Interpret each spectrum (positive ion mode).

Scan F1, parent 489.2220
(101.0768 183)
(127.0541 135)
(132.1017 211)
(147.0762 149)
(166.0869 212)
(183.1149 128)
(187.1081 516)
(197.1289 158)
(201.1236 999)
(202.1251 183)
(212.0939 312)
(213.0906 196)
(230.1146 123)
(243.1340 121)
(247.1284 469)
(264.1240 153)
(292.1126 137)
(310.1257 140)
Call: Low-mass fragments fit 147.0762 C5H11N2O3+, 127.0541 C10H7+. Formula: undetermined. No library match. tR 1.2 min.

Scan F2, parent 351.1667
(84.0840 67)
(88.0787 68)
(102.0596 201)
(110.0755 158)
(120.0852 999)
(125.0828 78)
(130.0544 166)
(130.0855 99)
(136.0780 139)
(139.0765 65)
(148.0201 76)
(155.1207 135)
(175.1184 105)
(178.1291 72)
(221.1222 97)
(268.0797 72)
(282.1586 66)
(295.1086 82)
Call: Low-mass fragments fit 139.0765 C8H11O2+. Formula: undetermined. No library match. tR 1.5 min.

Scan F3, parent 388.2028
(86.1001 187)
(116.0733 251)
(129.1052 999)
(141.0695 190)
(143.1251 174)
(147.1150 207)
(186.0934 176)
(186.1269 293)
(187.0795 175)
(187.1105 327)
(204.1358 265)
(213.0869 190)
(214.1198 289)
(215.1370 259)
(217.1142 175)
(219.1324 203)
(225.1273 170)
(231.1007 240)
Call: Low-mass fragments fit 141.0695 C11H9+. Formula: undetermined. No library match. tR 1.7 min.

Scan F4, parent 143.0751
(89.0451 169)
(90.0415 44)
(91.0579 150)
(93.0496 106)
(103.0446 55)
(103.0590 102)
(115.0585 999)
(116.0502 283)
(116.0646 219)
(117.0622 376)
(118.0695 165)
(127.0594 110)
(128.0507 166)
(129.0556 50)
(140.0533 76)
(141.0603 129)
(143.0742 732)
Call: Neutral losses: 3 H2O to 89.0451. Low-mass fragments fit 128.0507 C9H6N+, 116.0502 C8H6N+. Formula: undetermined. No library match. tR 2.2 min.

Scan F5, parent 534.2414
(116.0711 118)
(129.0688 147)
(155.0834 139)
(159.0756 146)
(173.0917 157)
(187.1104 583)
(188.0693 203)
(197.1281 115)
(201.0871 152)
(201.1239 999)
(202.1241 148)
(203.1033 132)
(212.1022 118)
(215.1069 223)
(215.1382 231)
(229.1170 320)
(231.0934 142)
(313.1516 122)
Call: Low-mass fragments fit 116.0711 C5H10NO2+. Formula: undetermined. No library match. tR 2.3 min.

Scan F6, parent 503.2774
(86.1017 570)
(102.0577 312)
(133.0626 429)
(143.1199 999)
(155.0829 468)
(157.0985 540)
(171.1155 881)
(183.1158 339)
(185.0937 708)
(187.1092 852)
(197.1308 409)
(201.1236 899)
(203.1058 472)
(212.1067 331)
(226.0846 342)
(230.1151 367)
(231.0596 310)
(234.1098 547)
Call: Best ion formula, uncertain: C21H39N6O8+. This scan alone may not settle the call. (p = 0.69). tR 2.5 min.
Assigned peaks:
  m/z 155.0829 C7H11N2O2+
  m/z 157.0985 C7H13N2O2+
  m/z 185.0937 C8H13N2O3+
  m/z 187.1092 C8H15N2O3+
  m/z 201.1236 C9H17N2O3+
  m/z 212.1067 C14H14NO+
  m/z 230.1151 C9H16N3O4+
  m/z 231.0596 C6H9N5O5+•
  m/z 234.1098 C8H16N3O5+

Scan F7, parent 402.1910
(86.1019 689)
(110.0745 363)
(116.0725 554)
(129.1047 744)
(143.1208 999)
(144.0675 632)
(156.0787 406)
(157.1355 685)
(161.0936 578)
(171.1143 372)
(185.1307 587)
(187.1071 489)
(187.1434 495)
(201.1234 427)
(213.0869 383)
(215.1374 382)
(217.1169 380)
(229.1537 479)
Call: Formula: undetermined. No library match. tR 2.8 min.

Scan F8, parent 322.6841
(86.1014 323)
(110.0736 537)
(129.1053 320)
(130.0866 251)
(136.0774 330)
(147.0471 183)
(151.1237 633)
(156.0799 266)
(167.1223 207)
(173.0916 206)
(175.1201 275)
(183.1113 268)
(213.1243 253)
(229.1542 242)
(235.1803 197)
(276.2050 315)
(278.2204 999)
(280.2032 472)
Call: Formula: undetermined. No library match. tR 2.8 min.

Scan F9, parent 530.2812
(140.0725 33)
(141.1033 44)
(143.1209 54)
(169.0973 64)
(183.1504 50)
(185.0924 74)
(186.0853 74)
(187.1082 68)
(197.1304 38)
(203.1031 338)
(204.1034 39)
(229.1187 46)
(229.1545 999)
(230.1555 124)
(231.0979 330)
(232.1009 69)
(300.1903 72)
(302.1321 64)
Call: C23H40N5O9+; most likely C23H39N5O9 as [M+H]+. No structure assigned. Likely class: Polypeptides. This scan alone may not settle the call. (p = 0.86). tR 3.0 min.
Assigned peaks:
  m/z 141.1033 C7H13N2O+
  m/z 169.0973 C8H13N2O2+
  m/z 183.1504 C10H19N2O+
  m/z 185.0924 C8H13N2O3+
  m/z 187.1082 C8H15N2O3+
  m/z 203.1031 C8H15N2O4+
  m/z 229.1187 C10H17N2O4+
  m/z 229.1545 C11H21N2O3+
  m/z 231.0979 C9H15N2O5+
  m/z 300.1903 C9H26N5O6+
  m/z 302.1321 C7H20N5O8+

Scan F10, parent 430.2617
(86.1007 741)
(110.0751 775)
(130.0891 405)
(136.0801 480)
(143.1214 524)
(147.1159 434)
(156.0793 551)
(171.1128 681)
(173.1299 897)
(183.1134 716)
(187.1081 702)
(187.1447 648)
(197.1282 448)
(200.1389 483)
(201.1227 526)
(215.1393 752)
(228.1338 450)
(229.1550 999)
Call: Formula: undetermined. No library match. tR 3.1 min.

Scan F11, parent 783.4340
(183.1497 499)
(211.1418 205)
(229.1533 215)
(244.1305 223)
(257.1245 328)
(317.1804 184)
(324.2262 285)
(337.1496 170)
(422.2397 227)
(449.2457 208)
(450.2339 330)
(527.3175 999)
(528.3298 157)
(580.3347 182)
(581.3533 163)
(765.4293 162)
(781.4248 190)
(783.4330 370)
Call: Neutral losses: H2O to 765.4293. Formula: undetermined. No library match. tR 3.2 min.

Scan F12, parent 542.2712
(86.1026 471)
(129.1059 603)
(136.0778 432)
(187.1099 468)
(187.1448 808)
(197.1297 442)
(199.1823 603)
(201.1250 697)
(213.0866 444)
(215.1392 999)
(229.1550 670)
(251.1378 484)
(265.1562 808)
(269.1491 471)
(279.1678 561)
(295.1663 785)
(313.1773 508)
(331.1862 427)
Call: C25H40N3O10+; most likely C25H39N3O10 as [M+H]+. No structure assigned. This scan alone may not settle the call. (p = 0.76). tR 3.4 min.
Assigned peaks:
  m/z 187.1099 C11H13N3+•
  m/z 187.1448 C9H19N2O2+
  m/z 197.1297 C10H17N2O2+
  m/z 199.1823 C11H23N2O+
  m/z 201.1250 C9H17N2O3+
  m/z 213.0866 C9H13N2O4+
  m/z 215.1392 C10H19N2O3+
  m/z 229.1550 C11H21N2O3+
  m/z 265.1562 C14H21N2O3+
  m/z 269.1491 C13H21N2O4+
  m/z 295.1663 C15H23N2O4+
  m/z 313.1773 C15H25N2O5+
  m/z 331.1862 C15H27N2O6+
Chance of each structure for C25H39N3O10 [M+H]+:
  CC(C)CC(NC(=O)C(NCC(=O)C(O)C(O)C(O)CO)C(C)O)C(=O)NC(Cc1ccccc1)C(=O)O (in silico), p=13%
  other, p=87%

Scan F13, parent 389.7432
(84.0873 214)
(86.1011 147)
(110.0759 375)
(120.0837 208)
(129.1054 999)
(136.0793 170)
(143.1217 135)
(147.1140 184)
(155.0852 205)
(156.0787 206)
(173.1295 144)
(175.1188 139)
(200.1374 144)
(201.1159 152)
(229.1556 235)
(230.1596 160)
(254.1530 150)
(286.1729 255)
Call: Low-mass fragments fit 155.0852 C12H11+. Formula: undetermined. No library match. tR 3.5 min.

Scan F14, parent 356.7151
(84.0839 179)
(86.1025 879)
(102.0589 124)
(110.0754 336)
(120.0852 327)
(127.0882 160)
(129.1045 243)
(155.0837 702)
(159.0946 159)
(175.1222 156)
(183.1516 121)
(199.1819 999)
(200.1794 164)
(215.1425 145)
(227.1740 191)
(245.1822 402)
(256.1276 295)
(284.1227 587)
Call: Formula: undetermined. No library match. tR 3.7 min.

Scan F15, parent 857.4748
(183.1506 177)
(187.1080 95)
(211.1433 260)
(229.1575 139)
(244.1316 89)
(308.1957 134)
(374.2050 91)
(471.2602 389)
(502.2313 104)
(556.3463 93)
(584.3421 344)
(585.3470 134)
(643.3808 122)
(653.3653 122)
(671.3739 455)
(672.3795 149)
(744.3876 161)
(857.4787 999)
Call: Best ion formula, uncertain: C42H65N8O11+. (p = 0.69). tR 3.8 min.
Assigned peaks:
  m/z 183.1506 C10H19N2O+
  m/z 187.1080 C8H15N2O3+
  m/z 229.1575 C14H19N3+•
  m/z 244.1316 C11H14N7+
  m/z 857.4787 precursor

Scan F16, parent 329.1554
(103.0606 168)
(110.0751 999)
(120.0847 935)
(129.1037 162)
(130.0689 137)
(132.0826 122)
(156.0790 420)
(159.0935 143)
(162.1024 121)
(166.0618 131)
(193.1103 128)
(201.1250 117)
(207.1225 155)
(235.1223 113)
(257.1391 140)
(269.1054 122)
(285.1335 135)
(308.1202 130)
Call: Low-mass fragments fit 162.1024 C9H12N3+. Formula: undetermined. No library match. tR 3.8 min.

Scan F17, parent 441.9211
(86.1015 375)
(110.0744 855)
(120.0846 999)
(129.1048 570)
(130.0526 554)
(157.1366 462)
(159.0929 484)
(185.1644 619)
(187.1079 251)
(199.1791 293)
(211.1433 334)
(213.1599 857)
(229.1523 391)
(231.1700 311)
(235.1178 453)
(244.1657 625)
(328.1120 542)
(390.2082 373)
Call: Formula: undetermined. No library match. tR 3.8 min.

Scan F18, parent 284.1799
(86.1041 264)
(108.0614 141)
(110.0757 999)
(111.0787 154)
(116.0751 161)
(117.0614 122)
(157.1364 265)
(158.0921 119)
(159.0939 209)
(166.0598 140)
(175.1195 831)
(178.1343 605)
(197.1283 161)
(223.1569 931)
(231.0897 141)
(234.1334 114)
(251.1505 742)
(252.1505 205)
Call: Formula: undetermined. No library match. tR 3.9 min.

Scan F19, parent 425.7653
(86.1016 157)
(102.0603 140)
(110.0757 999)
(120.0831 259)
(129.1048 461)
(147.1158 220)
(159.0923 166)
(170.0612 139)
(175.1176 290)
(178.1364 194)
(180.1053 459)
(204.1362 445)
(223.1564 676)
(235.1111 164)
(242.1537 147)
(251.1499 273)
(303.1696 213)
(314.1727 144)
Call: Low-mass fragments fit 159.0923 C10H11N2+. Commonly read as 159.0923 (tryptophan immonium), though other structures fit. Formula: undetermined. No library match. tR 3.9 min.

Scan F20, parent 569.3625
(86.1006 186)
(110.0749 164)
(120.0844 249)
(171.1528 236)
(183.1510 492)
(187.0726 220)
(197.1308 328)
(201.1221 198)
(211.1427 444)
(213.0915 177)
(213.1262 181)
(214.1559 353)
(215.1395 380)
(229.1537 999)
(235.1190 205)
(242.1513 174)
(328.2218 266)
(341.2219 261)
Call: Best ion formula, uncertain: C27H49N6O7+. (p = 0.54). tR 3.9 min.
Assigned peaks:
  m/z 211.1427 C9H17N5O+•
  m/z 213.0915 C14H13O2+
  m/z 213.1262 C13H15N3+•
  m/z 214.1559 C10H20N3O2+
  m/z 215.1395 C10H19N2O3+
  m/z 242.1513 C11H20N3O3+
  m/z 341.2219 C18H31NO5+•

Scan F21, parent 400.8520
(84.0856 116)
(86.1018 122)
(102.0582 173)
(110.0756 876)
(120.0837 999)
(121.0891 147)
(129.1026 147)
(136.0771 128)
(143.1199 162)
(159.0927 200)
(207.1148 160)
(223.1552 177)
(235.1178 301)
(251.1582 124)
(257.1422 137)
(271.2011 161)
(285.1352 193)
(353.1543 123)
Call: Formula: undetermined. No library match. tR 3.9 min.

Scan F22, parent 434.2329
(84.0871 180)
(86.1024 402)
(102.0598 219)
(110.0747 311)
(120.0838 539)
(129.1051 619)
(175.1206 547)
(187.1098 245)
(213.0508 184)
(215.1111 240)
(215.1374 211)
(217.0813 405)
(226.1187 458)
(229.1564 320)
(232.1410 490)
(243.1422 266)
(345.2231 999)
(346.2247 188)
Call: Formula: undetermined. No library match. tR 4.0 min.

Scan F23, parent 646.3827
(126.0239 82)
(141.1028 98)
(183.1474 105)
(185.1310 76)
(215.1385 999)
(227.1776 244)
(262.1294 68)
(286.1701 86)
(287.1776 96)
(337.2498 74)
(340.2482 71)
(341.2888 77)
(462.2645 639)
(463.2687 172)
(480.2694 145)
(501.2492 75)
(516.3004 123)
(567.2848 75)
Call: Best ion formula, uncertain: C38H52N3O6+. (p = 0.52). tR 4.5 min.
Assigned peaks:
  m/z 141.1028 C7H13N2O+
  m/z 215.1385 C10H19N2O3+
  m/z 262.1294 C11H20NO6+
  m/z 287.1776 C17H23N2O2+
  m/z 337.2498 C19H33N2O3+
  m/z 340.2482 C19H34NO4+
  m/z 462.2645 C29H36NO4+
  m/z 480.2694 C33H36O3+•
  m/z 516.3004 C35H38N3O+

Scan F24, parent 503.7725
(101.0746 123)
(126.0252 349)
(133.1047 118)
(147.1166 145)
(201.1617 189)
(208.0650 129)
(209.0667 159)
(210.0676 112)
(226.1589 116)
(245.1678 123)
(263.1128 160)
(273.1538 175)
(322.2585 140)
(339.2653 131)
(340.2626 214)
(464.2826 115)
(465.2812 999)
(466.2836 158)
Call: Low-mass fragments fit 147.1166 C11H15+. Formula: undetermined. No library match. tR 4.5 min.

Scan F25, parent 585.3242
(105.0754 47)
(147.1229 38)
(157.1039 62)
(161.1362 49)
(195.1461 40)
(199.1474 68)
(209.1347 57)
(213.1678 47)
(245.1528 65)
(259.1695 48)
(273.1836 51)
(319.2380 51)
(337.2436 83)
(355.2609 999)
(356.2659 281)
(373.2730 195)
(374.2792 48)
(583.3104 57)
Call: Best ion formula, uncertain: C30H49O11+. This scan alone may not settle the call. tR 4.9 min.

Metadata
Source: Mus musculus
MS platform: maXis 4G
Extract: methanol-water (7:3)
Material: jejunum
Treatment: glycocholic acid gavage
Study: Bile acids gavage experiment
Repository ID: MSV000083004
